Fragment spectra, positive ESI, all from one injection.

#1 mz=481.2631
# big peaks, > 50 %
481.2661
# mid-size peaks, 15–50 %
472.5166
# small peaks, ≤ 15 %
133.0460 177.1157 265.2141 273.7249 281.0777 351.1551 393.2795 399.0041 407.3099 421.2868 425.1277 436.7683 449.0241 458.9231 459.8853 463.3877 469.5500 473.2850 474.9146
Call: The ion is C20H42NaO11+. This ion alone may not settle the call. tR 152 s.

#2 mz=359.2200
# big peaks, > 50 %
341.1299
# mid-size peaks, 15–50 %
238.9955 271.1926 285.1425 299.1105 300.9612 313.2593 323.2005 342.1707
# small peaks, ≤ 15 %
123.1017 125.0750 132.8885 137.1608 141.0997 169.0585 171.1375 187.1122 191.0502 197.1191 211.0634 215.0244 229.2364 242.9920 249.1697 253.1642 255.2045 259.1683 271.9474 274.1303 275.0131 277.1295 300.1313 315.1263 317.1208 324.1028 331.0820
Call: Mass differences fit 2 H2O to 323.2005. tR 13 s.

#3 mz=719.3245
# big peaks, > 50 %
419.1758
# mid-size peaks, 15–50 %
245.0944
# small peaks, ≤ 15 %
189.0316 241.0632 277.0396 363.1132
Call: Candidate ion formulas, none certain: C30H56O17P+, score 0.30; C35H52NaO14+, score 0.13. tR 584 s.

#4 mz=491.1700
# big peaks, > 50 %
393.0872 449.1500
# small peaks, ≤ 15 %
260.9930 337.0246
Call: Candidate ion formulas, none certain: C20H31N2O10S+, score 0.22. tR 238 s.

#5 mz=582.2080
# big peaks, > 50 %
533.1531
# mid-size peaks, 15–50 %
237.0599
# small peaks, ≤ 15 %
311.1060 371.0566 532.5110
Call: Candidate ion formulas, none certain: C23H36NO16+, score 0.17. tR 867 s.

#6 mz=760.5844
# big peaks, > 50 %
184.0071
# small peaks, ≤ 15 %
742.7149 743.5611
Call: The ion is C42H83NO8P+. Class: Glycerophospholipids. This scan alone may not settle the call. tR 1251 s.
Annotated peaks: 743.5611 = C42H80O8P+

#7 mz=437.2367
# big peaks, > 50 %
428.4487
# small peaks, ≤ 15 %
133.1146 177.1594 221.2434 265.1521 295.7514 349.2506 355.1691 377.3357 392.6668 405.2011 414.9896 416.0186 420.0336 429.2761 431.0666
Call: The ion is C18H38NaO10+. This ion alone may not settle the call. tR 152 s.

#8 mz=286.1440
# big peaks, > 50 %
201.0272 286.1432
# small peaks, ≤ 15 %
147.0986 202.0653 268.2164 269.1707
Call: Tentative composition C17H20NO3+. This scan alone may not settle the call. Much of the strong signal is not assigned to this ion. tR 235 s.

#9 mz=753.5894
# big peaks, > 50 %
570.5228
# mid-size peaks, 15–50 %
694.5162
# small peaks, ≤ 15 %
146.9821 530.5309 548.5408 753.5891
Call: Probably SM 36:1;O2, C41H83N2O6P, as [M+Na]+. tR 1215 s.
Annotated peaks: 753.5891 = precursor | 694.5162 = C38H74NNaO6P+ | 146.9821 = C2H5NaO4P+

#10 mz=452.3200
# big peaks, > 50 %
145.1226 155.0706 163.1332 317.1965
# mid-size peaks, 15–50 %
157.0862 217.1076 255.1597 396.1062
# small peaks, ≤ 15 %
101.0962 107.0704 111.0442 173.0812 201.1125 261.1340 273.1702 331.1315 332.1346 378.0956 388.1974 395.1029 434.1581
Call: [M+NH4]+ of C22H42O8, probably Bis[2-(2-butoxyethoxy)ethyl] hexandioate, CCCCOCCOCCOC(=O)CCCCC(=O)OCCOCCOCCCC. tR 294 s.
Annotated peaks: 217.1076 = C10H17O5+ | 173.0812 = C8H13O4+ | 163.1332 = C8H19O3+ (piece *OCCOCCOCCCC) | 157.0862 = C8H13O3+ | 155.0706 = C8H11O3+ | 145.1226 = C8H17O2+ (piece *CCOCCOCCCC) | 111.0442 = C6H7O2+ | 107.0704 = C4H11O3+
Candidates for C22H42O8 [M+NH4]+, with the chance of each: 72% Bis[2-(2-butoxyethoxy)ethyl] hexandioate, CCCCOCCOCCOC(=O)CCCCC(=O)OCCOCCOCCCC | 7% bis[2-[2-(2-methylpropoxy)ethoxy]ethyl] hexanedioate, CC(C)COCCOCCOC(=O)CCCCC(=O)OCCOCCOCC(C)C | 3% bis[2-(2-butoxyethoxy)ethyl] 3-methylpentanedioate, CCCCOCCOCCOC(=O)CC(C)CC(=O)OCCOCCOCCCC | 18% not listed

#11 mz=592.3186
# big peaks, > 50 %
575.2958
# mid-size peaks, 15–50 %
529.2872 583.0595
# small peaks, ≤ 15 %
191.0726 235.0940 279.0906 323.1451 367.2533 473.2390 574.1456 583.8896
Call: Mass differences fit NH3 to 575.2958. Candidate ion formulas, none certain: C37H42N3O4+, score 0.11; C34H43FN3O5+, score 0.10. tR 127 s.

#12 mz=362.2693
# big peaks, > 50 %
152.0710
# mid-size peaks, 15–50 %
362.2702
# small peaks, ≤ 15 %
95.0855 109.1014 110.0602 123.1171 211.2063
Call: Tentatively (4-acetamidophenyl) tetradecanoate, CCCCCCCCCCCCCC(=O)Oc1ccc(NC(C)=O)cc1 or a related isomer (C22H35NO3, [M+H]+). tR 565 s.
Annotated peaks: 362.2702 = precursor | 152.0710 = C8H10NO2+ | 110.0602 = C6H8NO+ | 109.1014 = C8H13+ | 95.0855 = C7H11+
Candidates for C22H35NO3 [M+H]+, with the chance of each: 57% (4-acetamidophenyl) tetradecanoate, CCCCCCCCCCCCCC(=O)Oc1ccc(NC(C)=O)cc1 | 43% not listed

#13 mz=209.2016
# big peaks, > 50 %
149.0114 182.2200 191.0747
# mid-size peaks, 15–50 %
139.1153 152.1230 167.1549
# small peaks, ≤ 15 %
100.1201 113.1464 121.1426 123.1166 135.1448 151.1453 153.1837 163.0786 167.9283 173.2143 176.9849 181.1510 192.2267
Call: Mass differences fit C3H6 to 167.1549. By mass alone: 167.1549 C10H19N2+. tR 1181 s.

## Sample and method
Species: Homo sapiens
Instrument: LTQ Velos ETD
Sample: clinical group: reference population, no known metabolic disease; material: cerebrospinal fluid; method: LC-MS/MS lipidomics, positive mode
Study: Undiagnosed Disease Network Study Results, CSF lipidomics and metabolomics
